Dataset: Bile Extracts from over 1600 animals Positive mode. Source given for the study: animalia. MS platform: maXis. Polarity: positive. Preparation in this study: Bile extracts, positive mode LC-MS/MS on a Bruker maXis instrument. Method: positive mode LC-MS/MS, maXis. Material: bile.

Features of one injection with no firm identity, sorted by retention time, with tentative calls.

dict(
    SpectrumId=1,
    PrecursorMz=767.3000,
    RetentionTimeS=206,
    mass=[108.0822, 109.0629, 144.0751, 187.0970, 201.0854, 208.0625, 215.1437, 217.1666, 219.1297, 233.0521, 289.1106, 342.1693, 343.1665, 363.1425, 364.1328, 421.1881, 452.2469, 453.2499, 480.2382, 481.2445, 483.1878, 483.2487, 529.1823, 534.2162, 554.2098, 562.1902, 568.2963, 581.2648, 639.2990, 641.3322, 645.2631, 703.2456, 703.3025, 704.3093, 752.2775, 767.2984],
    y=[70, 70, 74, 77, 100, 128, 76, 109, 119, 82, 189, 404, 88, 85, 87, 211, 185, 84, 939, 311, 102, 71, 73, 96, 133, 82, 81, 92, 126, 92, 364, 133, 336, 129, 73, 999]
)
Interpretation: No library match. No confident formula. Fragments with one fitting formula: 108.0822 C7H10N+.

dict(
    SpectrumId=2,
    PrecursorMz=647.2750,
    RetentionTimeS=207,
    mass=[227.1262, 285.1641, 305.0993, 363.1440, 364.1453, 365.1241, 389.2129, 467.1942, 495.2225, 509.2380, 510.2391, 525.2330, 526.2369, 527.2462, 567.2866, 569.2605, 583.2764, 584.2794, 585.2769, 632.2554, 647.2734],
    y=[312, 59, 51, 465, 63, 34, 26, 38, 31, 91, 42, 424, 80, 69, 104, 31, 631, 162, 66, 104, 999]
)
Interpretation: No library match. Candidate ion formulas, none certain: C39H39N2O7+ (100% of fragment height).

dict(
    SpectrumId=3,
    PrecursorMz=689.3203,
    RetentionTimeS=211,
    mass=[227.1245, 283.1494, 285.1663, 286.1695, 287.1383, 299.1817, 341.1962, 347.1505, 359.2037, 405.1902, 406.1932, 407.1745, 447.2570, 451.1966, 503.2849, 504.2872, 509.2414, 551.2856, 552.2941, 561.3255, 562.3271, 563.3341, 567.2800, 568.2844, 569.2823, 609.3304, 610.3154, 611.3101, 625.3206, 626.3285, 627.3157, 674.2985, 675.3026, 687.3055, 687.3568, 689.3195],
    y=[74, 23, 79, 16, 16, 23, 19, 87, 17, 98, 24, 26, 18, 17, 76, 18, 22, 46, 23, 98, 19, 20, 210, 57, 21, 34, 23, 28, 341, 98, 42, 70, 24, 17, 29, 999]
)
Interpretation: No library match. No confident formula.

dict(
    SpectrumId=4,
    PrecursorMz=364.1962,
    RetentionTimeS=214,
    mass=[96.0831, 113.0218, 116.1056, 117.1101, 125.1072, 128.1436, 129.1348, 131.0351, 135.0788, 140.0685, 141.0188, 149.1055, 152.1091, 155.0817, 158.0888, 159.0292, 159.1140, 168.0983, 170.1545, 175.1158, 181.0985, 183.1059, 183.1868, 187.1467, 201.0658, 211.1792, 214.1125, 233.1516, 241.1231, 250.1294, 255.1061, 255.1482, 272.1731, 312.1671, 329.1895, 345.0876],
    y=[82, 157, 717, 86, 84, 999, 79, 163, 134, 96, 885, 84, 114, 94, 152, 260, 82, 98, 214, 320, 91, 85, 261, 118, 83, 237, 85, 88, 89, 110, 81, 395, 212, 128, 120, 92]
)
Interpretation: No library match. No confident formula. Fragments with one fitting formula: 128.1436 C8H18N+, 125.1072 C7H13N2+.

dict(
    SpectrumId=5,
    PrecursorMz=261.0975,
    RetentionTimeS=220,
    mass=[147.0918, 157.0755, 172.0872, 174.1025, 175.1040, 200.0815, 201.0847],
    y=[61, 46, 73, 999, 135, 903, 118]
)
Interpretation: Ion C12H13N4O3+, likely [M+H]+ of C12H12N4O3; structure open. Confidence 0.76.
Fragment ions: m/z 147.0918 C9H11N2+; m/z 157.0755 C10H9N2+; m/z 172.0872 C10H10N3+ (C2H3NO3 lost); m/z 174.1025 C10H12N3+ (C2HNO3 lost); m/z 200.0815 C11H10N3O+ (CH3NO2 lost)

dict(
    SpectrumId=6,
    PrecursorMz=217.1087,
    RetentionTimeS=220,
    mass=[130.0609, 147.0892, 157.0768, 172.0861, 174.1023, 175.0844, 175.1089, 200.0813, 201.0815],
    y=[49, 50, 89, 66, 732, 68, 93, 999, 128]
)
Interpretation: Ion C11H13N4O+, likely [M+H]+ of C11H12N4O; structure open. Confidence 0.87.
Fragment ions: m/z 157.0768 C10H9N2+ (CH4N2O lost); m/z 172.0861 C10H10N3+ (CH3NO lost); m/z 174.1023 C10H12N3+ (HNCO lost); m/z 200.0813 C11H10N3O+ (NH3 lost)

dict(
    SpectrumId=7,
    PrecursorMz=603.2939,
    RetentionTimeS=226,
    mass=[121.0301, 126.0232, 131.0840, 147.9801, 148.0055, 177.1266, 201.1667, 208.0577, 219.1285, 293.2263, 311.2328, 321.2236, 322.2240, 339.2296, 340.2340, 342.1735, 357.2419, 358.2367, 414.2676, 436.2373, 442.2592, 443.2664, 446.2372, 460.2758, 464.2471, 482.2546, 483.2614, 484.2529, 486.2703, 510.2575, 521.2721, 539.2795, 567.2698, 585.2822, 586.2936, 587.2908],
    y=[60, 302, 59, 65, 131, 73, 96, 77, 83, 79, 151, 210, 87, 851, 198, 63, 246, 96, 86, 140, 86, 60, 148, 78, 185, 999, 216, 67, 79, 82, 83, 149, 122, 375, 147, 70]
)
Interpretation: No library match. Candidate ion formulas, none certain: C28H47N2O10S+ (100% of fragment height). Mass differences fit H2O to 585.2822, CH2O2 + H2O to 539.2795.

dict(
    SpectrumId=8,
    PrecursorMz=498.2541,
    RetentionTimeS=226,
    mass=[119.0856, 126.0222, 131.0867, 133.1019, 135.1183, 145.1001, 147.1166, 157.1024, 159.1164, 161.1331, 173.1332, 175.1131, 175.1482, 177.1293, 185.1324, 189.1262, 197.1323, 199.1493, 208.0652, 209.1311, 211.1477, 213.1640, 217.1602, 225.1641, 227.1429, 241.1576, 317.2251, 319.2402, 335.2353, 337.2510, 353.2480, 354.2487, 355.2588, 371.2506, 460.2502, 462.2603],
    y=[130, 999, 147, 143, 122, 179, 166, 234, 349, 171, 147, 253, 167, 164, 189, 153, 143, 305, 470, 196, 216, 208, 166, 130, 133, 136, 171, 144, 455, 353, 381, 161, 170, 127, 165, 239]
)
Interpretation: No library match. No confident formula. Fragments with one fitting formula: 173.1332 C13H17+, 161.1331 C12H17+, 135.1183 C10H15+, 133.1019 C10H13+, 119.0856 C9H11+.

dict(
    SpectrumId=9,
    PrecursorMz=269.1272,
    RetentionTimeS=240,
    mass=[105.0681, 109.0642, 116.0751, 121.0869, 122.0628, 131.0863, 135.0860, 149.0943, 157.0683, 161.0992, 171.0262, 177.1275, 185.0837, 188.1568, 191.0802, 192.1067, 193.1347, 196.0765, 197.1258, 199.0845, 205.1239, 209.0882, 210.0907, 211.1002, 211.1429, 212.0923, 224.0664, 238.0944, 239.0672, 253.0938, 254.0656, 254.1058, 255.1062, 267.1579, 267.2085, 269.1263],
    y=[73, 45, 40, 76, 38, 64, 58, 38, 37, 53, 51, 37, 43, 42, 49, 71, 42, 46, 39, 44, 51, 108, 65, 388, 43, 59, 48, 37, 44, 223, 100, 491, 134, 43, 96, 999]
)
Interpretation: Ion formula probably C16H17N2O2+.

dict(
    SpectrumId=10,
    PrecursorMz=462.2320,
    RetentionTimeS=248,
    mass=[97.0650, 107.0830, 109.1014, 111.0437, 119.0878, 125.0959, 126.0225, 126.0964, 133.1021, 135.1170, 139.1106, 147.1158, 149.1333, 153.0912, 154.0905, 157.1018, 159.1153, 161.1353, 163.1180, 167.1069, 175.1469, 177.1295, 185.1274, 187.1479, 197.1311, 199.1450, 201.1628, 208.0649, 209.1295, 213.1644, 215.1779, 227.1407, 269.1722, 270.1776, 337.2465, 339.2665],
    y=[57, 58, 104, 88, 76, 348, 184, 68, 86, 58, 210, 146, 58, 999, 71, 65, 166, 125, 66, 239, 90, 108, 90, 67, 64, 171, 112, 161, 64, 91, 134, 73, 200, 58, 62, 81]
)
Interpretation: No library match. No confident formula. Fragments with one fitting formula: 157.1018 C12H13+, 149.1333 C11H17+, 135.1170 C10H15+, 133.1021 C10H13+, 109.1014 C8H13+.

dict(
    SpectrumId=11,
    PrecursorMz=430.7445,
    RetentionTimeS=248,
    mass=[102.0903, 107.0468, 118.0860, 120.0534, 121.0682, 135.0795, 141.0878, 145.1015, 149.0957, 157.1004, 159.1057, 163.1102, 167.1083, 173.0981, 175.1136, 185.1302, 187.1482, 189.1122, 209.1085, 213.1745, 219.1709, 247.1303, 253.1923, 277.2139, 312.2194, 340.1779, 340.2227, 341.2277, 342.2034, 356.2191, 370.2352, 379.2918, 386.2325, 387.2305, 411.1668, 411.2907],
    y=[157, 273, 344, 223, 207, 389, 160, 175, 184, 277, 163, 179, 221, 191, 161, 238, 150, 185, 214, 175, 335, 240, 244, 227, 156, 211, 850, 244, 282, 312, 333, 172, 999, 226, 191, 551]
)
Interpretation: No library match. No confident formula. Fragments with one fitting formula: 145.1015 C11H13+, 118.0860 C5H12NO2+.

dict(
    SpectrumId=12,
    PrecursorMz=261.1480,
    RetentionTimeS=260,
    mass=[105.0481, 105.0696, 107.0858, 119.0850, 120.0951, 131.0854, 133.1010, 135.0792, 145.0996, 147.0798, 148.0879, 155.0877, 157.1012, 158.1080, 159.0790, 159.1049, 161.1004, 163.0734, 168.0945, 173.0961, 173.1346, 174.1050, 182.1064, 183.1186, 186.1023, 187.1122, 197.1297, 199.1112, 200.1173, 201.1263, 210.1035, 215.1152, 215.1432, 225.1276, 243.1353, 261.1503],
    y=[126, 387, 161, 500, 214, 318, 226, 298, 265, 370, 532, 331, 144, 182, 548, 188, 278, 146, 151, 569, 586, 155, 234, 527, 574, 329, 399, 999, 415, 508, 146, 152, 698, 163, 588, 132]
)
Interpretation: Ion C16H21O3+, likely [M+H]+ of C16H20O3; structure open. Confidence 0.77.
Structure candidates, most likely first: CC(O)C=CC1C=CC(=O)C1=CCCCCCC(=O)O as [M+H-H2O]+ (0.07); CC=CCC1C=CC(=O)C1=CCC1CCCC(=O)O1 as [M+H]+ (0.05); none of these (0.88)
Fragment ions: m/z 105.0696 C8H9+; m/z 107.0858 C8H11+; m/z 119.0850 C9H11+; m/z 131.0854 C10H11+; m/z 133.1010 C10H13+; m/z 135.0792 C9H11O+; m/z 147.0798 C10H11O+; m/z 157.1012 C12H13+; m/z 159.0790 C11H11O+; m/z 173.0961 C12H13O+ (C4H8O2 lost); m/z 187.1122 C13H15O+ (C3H6O2 lost); m/z 199.1112 C14H15O+ (C2H6O2 lost); m/z 201.1263 C14H17O+ (C2H4O2 lost); m/z 215.1432 C15H19O+ (CH2O2 lost); m/z 225.1276 C16H17O+ (2 H2O lost); m/z 261.1503 precursor

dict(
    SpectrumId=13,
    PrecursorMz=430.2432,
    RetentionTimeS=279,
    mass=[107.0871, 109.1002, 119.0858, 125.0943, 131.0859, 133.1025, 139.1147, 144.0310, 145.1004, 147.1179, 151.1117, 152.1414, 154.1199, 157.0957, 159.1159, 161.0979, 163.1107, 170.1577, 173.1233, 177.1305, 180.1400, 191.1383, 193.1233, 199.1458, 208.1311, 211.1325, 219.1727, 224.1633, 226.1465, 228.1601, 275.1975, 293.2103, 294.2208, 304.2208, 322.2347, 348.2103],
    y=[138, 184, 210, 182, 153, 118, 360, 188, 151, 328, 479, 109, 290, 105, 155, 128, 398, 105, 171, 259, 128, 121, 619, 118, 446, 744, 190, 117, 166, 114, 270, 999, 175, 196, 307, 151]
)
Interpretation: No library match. No confident formula. Fragments with one fitting formula: 131.0859 C10H11+, 119.0858 C9H11+.

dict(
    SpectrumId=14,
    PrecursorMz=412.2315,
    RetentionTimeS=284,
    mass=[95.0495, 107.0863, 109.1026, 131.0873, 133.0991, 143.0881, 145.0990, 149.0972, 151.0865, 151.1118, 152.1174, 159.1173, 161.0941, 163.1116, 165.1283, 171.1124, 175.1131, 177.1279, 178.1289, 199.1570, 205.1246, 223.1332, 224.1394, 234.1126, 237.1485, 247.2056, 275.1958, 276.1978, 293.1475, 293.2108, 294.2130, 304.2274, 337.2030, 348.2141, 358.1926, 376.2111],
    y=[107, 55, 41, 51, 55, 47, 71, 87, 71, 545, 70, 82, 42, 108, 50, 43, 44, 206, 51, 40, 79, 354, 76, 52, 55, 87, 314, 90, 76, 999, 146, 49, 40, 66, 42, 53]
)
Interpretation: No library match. No confident formula. Fragments with one fitting formula: 159.1173 C12H15+, 107.0863 C8H11+.

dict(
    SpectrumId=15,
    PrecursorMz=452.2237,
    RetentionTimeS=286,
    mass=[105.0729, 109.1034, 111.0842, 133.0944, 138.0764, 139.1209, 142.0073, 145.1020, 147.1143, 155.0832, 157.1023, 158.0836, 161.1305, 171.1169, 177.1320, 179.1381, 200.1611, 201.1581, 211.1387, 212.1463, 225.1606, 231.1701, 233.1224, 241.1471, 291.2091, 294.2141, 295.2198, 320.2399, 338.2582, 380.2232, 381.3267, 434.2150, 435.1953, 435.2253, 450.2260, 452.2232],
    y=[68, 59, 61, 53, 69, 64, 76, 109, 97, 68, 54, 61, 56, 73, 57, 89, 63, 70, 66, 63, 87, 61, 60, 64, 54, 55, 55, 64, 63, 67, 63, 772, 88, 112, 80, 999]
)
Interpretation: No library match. Candidate ion formulas, none certain: C19H38N3O5S2+ (87% of fragment height). Mass differences fit NH3 to 435.1953, H2O to 434.2150. Fragments with one fitting formula: 171.1169 C13H15+, 145.1020 C11H13+.

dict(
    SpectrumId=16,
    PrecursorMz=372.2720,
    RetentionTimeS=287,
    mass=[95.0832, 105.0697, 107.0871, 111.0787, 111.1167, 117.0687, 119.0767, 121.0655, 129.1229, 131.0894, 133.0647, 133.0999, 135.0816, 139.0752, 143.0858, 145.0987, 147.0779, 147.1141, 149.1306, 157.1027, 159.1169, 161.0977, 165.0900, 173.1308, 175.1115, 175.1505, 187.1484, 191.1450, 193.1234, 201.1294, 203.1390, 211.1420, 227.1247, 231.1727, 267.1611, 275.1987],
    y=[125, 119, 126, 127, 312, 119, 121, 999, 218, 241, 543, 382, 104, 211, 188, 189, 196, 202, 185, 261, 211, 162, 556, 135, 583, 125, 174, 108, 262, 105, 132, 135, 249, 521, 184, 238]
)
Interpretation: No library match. No confident formula. Fragments with one fitting formula: 159.1169 C12H15+, 143.0858 C11H11+, 111.1167 C8H15+.
